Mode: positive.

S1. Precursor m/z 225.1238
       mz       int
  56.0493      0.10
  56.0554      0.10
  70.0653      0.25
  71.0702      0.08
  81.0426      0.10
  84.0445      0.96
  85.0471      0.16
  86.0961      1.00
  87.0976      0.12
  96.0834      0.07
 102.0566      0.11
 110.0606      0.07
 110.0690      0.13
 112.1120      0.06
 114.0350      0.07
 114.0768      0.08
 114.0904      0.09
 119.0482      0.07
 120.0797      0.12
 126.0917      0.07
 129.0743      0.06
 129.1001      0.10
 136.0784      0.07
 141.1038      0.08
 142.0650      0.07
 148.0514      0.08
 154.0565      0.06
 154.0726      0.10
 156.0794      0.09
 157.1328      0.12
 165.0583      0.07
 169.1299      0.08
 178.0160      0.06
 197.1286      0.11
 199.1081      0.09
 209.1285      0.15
Ion C11H17N2O3+, likely [M+H]+ of C11H16N2O3; structure open. Class: Carboxylic acids and derivatives. Retention 6.5 min.
Peak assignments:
199.1081 C9H15N2O3+ (C2H2 lost)
197.1286 C10H17N2O2+ (CO lost)
142.0650 C10H8N+ (CH9NO3 lost)
126.0917 C7H12NO+ (C4H5NO2 lost)
112.1120 C7H14N+
110.0606 C6H8NO+
86.0961 C5H12N+
84.0445 C4H6NO+
70.0653 C4H8N+
56.0493 C3H6N+
Structure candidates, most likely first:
Pyroglutamylleucine, CC(C)CC(NC(=O)C1CCC(=O)N1)C(=O)O as [M+H-H2O]+, p=11%
O=C1CCC(C(=O)N2CC(O)(C3CC3)C2)N1 as [M+H]+, p=4%
something else, p=85%

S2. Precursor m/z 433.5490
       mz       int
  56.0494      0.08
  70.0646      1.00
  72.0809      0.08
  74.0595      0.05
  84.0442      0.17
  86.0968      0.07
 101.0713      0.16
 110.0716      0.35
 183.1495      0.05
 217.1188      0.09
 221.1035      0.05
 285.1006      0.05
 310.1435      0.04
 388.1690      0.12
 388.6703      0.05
Fragments with one fitting formula: 110.0716 C5H8N3+, 101.0713 C4H9N2O+, 86.0968 C5H12N+, 84.0442 C4H6NO+, 72.0809 C4H10N+, 56.0494 C3H6N+. Retention 6.5 min.

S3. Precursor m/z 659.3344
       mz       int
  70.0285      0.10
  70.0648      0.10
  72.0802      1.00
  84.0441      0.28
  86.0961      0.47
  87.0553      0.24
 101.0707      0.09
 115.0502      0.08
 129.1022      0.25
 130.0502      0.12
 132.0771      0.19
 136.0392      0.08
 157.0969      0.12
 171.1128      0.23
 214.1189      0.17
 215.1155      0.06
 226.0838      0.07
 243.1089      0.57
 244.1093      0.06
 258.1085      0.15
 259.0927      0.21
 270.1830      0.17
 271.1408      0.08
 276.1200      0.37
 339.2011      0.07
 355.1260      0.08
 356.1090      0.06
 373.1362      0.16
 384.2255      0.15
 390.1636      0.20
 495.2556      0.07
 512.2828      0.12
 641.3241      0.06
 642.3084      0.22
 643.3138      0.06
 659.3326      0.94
Precursor loses NH3 to 642.3084. Fragments with one fitting formula: 171.1128 C8H15N2O2+, 157.0969 C7H13N2O2+, 130.0502 C5H8NO3+, 129.1022 C6H13N2O+, 115.0502 C4H7N2O2+, 101.0707 C4H9N2O+, 87.0553 C3H7N2O+, 86.0961 C5H12N+, 84.0441 C4H6NO+, 70.0648 C4H8N+, 70.0285 C3H4NO+. Retention 6.5 min.

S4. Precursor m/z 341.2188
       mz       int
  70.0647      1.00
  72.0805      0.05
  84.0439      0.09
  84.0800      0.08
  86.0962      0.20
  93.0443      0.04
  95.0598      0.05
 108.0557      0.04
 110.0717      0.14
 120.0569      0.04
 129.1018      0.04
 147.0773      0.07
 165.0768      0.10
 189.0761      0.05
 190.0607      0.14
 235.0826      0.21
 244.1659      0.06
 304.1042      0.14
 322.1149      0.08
Tentatively prolylprolyllysine, NCCCCC(NC(=O)C1CCCN1C(=O)C1CCCN1)C(=O)O or a related isomer (C16H28N4O4, [M+H]+). Retention 6.5 min.
Peak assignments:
244.1659 C11H22N3O3+ (C5H7NO lost)
165.0768 C7H9N4O+
147.0773 C5H11N2O3+
129.1018 C6H13N2O+
110.0717 C5H8N3+
108.0557 C5H6N3+
95.0598 C5H7N2+
93.0443 C5H5N2+
86.0962 C5H12N+
84.0800 C5H10N+
84.0439 C4H6NO+
72.0805 C4H10N+
70.0647 C4H8N+

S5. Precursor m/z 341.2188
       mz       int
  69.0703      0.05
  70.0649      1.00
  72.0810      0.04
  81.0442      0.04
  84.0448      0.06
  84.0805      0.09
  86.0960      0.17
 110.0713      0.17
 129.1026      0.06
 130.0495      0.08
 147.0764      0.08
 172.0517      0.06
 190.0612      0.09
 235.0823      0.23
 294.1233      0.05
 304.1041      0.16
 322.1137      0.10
Tentatively prolylprolyllysine, NCCCCC(NC(=O)C1CCCN1C(=O)C1CCCN1)C(=O)O or a related isomer (C16H28N4O4, [M+H]+). Retention 6.5 min.
Peak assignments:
147.0764 C5H11N2O3+
130.0495 C5H8NO3+
129.1026 C6H13N2O+
110.0713 C5H8N3+
86.0960 C5H12N+
84.0805 C5H10N+
84.0448 C4H6NO+
81.0442 C4H5N2+
72.0810 C4H10N+
70.0649 C4H8N+
69.0703 C5H9+

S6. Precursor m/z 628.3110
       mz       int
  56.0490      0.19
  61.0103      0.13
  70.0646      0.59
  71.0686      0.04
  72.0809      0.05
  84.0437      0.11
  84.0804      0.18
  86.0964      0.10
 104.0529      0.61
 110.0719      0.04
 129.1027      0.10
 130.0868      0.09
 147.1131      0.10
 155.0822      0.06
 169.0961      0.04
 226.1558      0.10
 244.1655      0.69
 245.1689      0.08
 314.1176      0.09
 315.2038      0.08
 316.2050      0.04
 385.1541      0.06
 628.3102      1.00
Ion C27H46N7O8S+, likely [M+H]+ of C27H45N7O8S; structure open. Class: Polypeptides. Retention 6.5 min.
Peak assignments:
628.3102 C27H46N7O8S+ precursor
385.1541 C16H25N4O5S+
315.2038 C14H27N4O4+
244.1655 C11H22N3O3+
226.1558 C11H20N3O2+
155.0822 C7H11N2O2+
147.1131 C6H15N2O2+
130.0868 C6H12NO2+
129.1027 C6H13N2O+
110.0719 C5H8N3+
104.0529 C4H10NS+
86.0964 C5H12N+
84.0804 C5H10N+
84.0437 C4H6NO+
72.0809 C4H10N+
70.0646 C4H8N+
61.0103 C2H5S+
56.0490 C3H6N+
Structure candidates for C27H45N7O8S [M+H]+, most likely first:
CSCCC(NC(=O)C(C)NC(=O)C1CCC(=O)N1)C(=O)NC(C)C(=O)N1CCCC1C(=O)NC(CCCCN)C(=O)O (in silico), p=14%
something else, p=86%

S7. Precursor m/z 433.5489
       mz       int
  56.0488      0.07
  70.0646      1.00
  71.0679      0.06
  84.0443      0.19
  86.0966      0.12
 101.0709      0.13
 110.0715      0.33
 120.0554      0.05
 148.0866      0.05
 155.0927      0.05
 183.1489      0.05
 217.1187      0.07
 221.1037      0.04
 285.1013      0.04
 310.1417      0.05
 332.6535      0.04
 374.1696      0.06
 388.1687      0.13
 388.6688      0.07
Fragments with one fitting formula: 155.0927 C6H11N4O+, 148.0866 C8H10N3+, 120.0554 C6H6N3+, 110.0715 C5H8N3+, 101.0709 C4H9N2O+, 86.0966 C5H12N+, 84.0443 C4H6NO+, 70.0646 C4H8N+. Retention 6.5 min.

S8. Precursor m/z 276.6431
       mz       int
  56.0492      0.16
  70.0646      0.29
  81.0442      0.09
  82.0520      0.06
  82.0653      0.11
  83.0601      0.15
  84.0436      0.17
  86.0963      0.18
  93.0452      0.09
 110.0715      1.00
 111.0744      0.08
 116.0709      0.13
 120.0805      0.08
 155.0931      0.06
Fragments with one fitting formula: 56.0492 C3H6N+. Retention 6.5 min.

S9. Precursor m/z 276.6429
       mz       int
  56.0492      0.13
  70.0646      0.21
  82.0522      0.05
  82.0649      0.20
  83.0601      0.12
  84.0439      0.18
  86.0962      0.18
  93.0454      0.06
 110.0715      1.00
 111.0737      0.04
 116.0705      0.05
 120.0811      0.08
Fragments with one fitting formula: 70.0646 C4H8N+, 56.0492 C3H6N+. Retention 6.5 min.

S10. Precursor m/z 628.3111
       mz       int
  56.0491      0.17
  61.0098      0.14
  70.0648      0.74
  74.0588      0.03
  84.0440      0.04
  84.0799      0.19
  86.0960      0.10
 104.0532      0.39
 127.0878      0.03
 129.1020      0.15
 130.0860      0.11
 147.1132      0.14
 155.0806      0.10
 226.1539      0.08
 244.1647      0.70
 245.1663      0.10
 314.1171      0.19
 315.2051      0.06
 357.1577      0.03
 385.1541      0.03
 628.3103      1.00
Ion C27H46N7O8S+, likely [M+H]+ of C27H45N7O8S; structure open. Retention 6.6 min.
Peak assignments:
628.3103 C27H46N7O8S+ precursor
385.1541 C16H25N4O5S+
357.1577 C14H29O8S+
226.1539 C9H18N6O+•
155.0806 C5H9N5O+•
147.1132 C6H15N2O2+
130.0860 C6H12NO2+
129.1020 C6H13N2O+
104.0532 C4H10NS+
86.0960 C5H12N+
84.0799 C5H10N+
84.0440 C4H6NO+
70.0648 C4H8N+
61.0098 C2H5S+
56.0491 C3H6N+
Structure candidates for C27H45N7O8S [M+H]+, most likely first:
CSCCC(NC(=O)C(C)NC(=O)C1CCC(=O)N1)C(=O)NC(C)C(=O)N1CCCC1C(=O)NC(CCCCN)C(=O)O (in silico), p=14%
something else, p=86%

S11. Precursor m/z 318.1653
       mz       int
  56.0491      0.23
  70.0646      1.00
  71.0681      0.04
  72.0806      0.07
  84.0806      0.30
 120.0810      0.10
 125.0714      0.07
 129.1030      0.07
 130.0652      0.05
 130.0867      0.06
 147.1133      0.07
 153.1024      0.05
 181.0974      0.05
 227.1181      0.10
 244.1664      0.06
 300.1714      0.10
Formula candidates: C15H29NO2PS+ (59% of fragment height); C13H24N3O6+ (79% of fragment height). Fragments with one fitting formula: 153.1024 C8H13N2O+, 147.1133 C6H15N2O2+, 130.0867 C6H12NO2+, 125.0714 C6H9N2O+, 120.0810 C8H10N+, 84.0806 C5H10N+, 72.0806 C4H10N+, 70.0646 C4H8N+, 56.0491 C3H6N+. Retention 6.6 min.

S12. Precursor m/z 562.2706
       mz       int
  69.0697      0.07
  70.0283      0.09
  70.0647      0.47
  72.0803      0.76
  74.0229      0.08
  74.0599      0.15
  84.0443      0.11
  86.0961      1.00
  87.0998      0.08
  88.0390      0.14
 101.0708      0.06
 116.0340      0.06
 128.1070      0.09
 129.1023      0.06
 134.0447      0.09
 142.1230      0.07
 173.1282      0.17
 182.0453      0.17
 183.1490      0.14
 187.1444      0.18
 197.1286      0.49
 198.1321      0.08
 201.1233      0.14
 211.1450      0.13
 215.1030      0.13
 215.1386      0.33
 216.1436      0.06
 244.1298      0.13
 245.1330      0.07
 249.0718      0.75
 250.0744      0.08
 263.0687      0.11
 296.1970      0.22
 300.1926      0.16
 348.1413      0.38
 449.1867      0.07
Ion C23H40N5O11+, likely [M+H]+ of C23H39N5O11; structure open. Retention 6.6 min.
Peak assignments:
449.1867 C17H29N4O10+
348.1413 C13H22N3O8+
300.1926 C14H26N3O4+
296.1970 C15H26N3O3+
263.0687 C15H9N3O2+•
249.0718 C8H13N2O7+
245.1330 C19H17+
244.1298 C10H18N3O4+
215.1386 C10H19N2O3+
215.1030 C9H15N2O4+
211.1450 C11H19N2O2+
201.1233 C9H17N2O3+
197.1286 C10H17N2O2+
187.1444 C9H19N2O2+
183.1490 C10H19N2O+
182.0453 C8H8NO4+
173.1282 C8H17N2O2+
142.1230 C8H16NO+
134.0447 C4H8NO4+
129.1023 C6H13N2O+
128.1070 C7H14NO+
116.0340 C4H6NO3+
101.0708 C4H9N2O+
88.0390 C3H6NO2+
86.0961 C5H12N+
84.0443 C4H6NO+
74.0599 C3H8NO+
74.0229 C2H4NO2+
72.0803 C4H10N+
70.0647 C4H8N+
70.0283 C3H4NO+
69.0697 C5H9+

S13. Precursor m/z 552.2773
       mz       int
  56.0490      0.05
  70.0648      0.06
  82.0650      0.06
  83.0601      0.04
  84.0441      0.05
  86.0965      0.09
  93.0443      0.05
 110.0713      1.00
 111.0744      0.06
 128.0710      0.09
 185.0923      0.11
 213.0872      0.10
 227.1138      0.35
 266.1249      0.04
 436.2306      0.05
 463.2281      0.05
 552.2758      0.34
Ion formula probably C24H38N7O8+. Retention 6.6 min.
Peak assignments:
552.2758 C24H38N7O8+ precursor
436.2306 C19H30N7O5+
266.1249 C11H16N5O3+
227.1138 C9H15N4O3+
213.0872 C9H13N2O4+
185.0923 C8H13N2O3+
128.0710 C6H10NO2+
110.0713 C5H8N3+
93.0443 C5H5N2+
86.0965 C5H12N+
84.0441 C4H6NO+
83.0601 C4H7N2+
82.0650 C5H8N+
70.0648 C4H8N+
56.0490 C3H6N+

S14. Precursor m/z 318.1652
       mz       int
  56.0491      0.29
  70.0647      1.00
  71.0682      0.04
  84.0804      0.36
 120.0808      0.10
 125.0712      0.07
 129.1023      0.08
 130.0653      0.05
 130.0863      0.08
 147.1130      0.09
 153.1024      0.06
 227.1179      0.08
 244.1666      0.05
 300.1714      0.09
Formula candidates: C15H29NO2PS+ (60% of fragment height). Fragments with one fitting formula: 153.1024 C8H13N2O+, 147.1130 C6H15N2O2+, 130.0863 C6H12NO2+, 129.1023 C6H13N2O+, 125.0712 C6H9N2O+, 120.0808 C8H10N+, 84.0804 C5H10N+, 70.0647 C4H8N+, 56.0491 C3H6N+. Retention 6.6 min.

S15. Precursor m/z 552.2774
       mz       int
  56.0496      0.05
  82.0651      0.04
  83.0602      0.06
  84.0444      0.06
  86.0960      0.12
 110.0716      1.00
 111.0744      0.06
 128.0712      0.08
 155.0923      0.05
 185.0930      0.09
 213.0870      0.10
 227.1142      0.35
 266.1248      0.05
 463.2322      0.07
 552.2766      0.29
Ion formula probably C24H38N7O8+. A better scan would help confirm this. Retention 6.6 min.
Peak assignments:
552.2766 C24H38N7O8+ precursor
266.1248 C11H16N5O3+
227.1142 C9H15N4O3+
213.0870 C9H13N2O4+
185.0930 C8H13N2O3+
155.0923 C6H11N4O+
128.0712 C6H10NO2+
110.0716 C5H8N3+
86.0960 C5H12N+
84.0444 C4H6NO+
83.0602 C4H7N2+
82.0651 C5H8N+
56.0496 C3H6N+

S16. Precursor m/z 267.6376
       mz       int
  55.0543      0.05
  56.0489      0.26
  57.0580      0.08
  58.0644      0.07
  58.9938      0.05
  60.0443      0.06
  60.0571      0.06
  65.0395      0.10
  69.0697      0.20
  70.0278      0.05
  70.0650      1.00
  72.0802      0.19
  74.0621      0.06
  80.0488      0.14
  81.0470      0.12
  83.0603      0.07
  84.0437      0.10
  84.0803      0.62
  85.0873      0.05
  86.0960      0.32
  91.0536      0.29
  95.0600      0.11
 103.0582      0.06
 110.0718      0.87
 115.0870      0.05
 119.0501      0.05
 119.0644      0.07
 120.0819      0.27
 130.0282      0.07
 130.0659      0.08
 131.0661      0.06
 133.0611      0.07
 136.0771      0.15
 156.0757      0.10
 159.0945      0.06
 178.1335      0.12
Fragments with one fitting formula: 60.0443 C2H6NO+, 55.0543 C4H7+. Retention 6.6 min.

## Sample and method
Sample origin: Pseudomonas aeruginosa
Acquired on: timsTOF Pro
Time: grown to OD600 about 2
Medium: LB medium
Strain: isolate CH2706
Material: bacterial cell pellet
Method: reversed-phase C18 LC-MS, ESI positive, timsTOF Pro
Extract: methanol
Project: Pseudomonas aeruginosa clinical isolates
